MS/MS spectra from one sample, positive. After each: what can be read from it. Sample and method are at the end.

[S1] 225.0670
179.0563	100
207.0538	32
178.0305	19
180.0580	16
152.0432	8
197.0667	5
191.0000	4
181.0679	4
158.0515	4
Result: Ion formula C13H9N2O2+; adduct and structure open. This scan alone may not settle the call. Retention time: 3.2 min.

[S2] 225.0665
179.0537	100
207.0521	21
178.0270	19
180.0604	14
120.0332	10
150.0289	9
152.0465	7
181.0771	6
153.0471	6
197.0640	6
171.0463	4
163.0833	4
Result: Best ion formula, uncertain: C13H9N2O2+. This scan alone may not settle the call. Much of the strong signal is not assigned to this ion. Retention time: 3.2 min.

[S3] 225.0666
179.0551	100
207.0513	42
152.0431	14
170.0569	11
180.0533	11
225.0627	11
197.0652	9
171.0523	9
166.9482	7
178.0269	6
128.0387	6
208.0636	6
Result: Ion formula C13H9N2O2+; adduct and structure open. This scan alone may not settle the call. Much of the strong signal is not assigned to this ion. Retention time: 3.3 min.

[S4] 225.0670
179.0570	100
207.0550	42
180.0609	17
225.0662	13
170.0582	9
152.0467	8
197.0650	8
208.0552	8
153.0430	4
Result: Best ion formula, uncertain: C13H9N2O2+. This scan alone may not settle the call. Much of the strong signal is not assigned to this ion. Retention time: 3.4 min.

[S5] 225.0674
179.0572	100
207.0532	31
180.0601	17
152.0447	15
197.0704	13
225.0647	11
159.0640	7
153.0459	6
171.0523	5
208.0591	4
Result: Best ion formula, uncertain: C13H9N2O2+. This scan alone may not settle the call. Much of the strong signal is not assigned to this ion. Retention time: 3.4 min.

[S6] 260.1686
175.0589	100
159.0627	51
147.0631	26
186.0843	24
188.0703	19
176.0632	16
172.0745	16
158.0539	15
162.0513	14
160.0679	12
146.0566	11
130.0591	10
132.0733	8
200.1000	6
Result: Reads as calcium adduct ion (CaC15H26N+). This scan alone may not settle the call. Retention time: 3.5 min.

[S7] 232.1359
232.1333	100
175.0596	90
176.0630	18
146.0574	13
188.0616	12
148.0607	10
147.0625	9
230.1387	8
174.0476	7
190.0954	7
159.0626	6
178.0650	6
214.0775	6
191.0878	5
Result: Best ion formula, uncertain: C14H18NO2+. This scan alone may not settle the call. Much of the strong signal is not assigned to this ion. Retention time: 3.5 min.

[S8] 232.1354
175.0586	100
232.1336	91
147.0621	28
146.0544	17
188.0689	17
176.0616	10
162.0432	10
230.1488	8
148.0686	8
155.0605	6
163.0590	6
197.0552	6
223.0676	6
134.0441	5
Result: Best ion formula, uncertain: C14H18NO2+. This scan alone may not settle the call. Much of the strong signal is not assigned to this ion. Retention time: 3.5 min.

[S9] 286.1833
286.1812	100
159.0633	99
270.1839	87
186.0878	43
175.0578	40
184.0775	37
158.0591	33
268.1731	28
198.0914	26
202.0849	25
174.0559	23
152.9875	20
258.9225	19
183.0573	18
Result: Ion formula C18H24NO2+; adduct and structure open. This scan alone may not settle the call. Much of the strong signal is not assigned to this ion. Retention time: 3.6 min.

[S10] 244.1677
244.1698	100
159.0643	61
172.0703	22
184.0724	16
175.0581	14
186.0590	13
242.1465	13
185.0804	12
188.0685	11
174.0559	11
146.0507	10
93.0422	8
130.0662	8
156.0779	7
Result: Best ion formula, uncertain: C16H22NO+. Much of the strong signal is not assigned to this ion. Retention time: 3.6 min.

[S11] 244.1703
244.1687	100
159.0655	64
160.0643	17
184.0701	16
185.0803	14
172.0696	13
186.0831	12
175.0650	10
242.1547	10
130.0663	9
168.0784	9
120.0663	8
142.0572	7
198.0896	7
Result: Tentatively HHQ, CCCCCCCc1cc(=O)c2ccccc2[nH]1 (C16H21NO, [M+H]+). Much of the strong signal is not assigned to this ion. Retention time: 3.6 min.

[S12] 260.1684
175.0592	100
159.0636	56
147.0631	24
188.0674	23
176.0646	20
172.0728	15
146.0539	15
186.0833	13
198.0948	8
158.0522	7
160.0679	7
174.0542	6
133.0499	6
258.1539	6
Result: Reads as calcium adduct ion (CaC15H26N+). Retention time: 3.6 min.

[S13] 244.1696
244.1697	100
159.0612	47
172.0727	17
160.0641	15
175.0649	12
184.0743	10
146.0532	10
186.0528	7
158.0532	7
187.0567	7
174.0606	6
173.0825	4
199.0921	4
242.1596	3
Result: Ion formula C16H22NO+; adduct and structure open. This scan alone may not settle the call. Much of the strong signal is not assigned to this ion. Retention time: 3.6 min.

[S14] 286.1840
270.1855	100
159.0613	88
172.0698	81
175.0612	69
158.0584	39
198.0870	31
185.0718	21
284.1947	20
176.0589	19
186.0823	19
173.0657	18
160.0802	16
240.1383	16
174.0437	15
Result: Best ion formula, uncertain: C18H24NO2+. This scan alone may not settle the call. Retention time: 3.6 min.

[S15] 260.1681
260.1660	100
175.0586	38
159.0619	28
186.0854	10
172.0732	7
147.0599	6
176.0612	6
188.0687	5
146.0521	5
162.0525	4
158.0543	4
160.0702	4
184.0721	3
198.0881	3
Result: Best ion formula, uncertain: C16H22NO2+. This scan alone may not settle the call. Retention time: 3.7 min.

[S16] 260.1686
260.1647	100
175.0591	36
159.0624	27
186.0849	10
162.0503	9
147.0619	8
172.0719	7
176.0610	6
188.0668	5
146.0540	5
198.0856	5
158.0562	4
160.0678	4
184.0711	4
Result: Reads as calcium adduct ion (CaC15H26N+). This scan alone may not settle the call. Retention time: 3.7 min.

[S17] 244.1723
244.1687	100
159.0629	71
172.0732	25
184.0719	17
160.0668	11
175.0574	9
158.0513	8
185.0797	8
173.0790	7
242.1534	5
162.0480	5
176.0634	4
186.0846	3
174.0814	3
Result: Best ion formula, uncertain: C16H22NO+. This scan alone may not settle the call. Much of the strong signal is not assigned to this ion. Retention time: 3.7 min.

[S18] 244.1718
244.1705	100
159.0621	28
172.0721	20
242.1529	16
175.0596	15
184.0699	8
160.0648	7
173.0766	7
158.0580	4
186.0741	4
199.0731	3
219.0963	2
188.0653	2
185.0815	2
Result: Best ion formula, uncertain: C16H22NO+. This scan alone may not settle the call. Retention time: 3.8 min.

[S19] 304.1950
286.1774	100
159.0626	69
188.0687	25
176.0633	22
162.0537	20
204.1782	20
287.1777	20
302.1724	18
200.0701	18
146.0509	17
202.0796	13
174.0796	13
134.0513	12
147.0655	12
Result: Best ion formula, uncertain: C18H26NO3+. This scan alone may not settle the call. Much of the strong signal is not assigned to this ion. Retention time: 3.8 min.

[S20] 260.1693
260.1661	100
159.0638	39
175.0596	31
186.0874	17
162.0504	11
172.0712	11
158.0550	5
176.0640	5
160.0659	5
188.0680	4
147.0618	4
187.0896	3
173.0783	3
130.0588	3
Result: Reads as calcium adduct ion (CaC15H26N+). Retention time: 3.8 min.

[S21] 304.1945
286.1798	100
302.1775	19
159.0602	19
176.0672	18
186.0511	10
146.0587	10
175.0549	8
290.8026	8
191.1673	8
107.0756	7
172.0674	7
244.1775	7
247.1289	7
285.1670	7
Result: Ion formula C18H26NO3+; adduct and structure open. Class: Quinolines and derivatives. This scan alone may not settle the call. Retention time: 3.8 min.
Peaks:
- 146.0587 C9H8NO+
- 286.1798 C18H24NO2+

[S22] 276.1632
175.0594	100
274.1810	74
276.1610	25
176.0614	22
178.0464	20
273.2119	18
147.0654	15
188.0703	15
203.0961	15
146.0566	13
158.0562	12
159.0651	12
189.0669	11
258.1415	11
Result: Best ion formula, uncertain: C16H22NO3+. This scan alone may not settle the call. Much of the strong signal is not assigned to this ion. Retention time: 3.9 min.

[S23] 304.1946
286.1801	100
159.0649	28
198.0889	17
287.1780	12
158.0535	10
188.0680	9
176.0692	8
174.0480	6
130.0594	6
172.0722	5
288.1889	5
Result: Best ion formula, uncertain: C18H26NO3+. Retention time: 3.9 min.
Peaks:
- 176.0692 C10H10NO2+
- 286.1801 C18H24NO2+

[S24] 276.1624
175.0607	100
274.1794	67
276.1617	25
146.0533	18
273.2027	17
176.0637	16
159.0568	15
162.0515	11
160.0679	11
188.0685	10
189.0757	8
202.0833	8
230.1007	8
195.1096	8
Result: Best ion formula, uncertain: C16H22NO3+. This scan alone may not settle the call. Retention time: 3.9 min.

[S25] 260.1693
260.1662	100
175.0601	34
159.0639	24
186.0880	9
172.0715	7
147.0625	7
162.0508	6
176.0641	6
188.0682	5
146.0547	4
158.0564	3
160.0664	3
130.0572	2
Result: Reads as calcium adduct ion (CaC15H26N+). Retention time: 4.0 min.

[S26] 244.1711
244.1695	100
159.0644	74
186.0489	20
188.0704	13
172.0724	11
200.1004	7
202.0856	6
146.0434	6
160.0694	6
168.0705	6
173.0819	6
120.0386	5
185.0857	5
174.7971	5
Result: Best ion formula, uncertain: C16H22NO+. Much of the strong signal is not assigned to this ion. Retention time: 4.0 min.

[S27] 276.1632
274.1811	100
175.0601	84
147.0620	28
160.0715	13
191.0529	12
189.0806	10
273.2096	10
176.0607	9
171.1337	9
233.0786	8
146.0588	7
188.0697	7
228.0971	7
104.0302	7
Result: Best ion formula, uncertain: C16H22NO3+. This scan alone may not settle the call. Much of the strong signal is not assigned to this ion. Retention time: 4.0 min.

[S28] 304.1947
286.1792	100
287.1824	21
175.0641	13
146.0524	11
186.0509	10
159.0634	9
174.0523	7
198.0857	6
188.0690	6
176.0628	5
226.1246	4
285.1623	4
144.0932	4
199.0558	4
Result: Best ion formula, uncertain: C18H26NO3+. This scan alone may not settle the call. Retention time: 4.0 min.
Peaks:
- 188.0690 C11H10NO2+
- 226.1246 C15H16NO+
- 286.1792 C18H24NO2+

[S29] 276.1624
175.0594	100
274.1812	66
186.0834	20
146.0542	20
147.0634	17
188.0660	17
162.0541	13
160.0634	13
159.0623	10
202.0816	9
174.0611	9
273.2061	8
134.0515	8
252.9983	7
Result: Best ion formula, uncertain: C16H22NO3+. This scan alone may not settle the call. Much of the strong signal is not assigned to this ion. Retention time: 4.0 min.

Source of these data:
Source: Pseudomonas aeruginosa
Mass spectrometer: microTOF LC
Extract: ethyl acetate/methanol
Strain: PA14
Genotype: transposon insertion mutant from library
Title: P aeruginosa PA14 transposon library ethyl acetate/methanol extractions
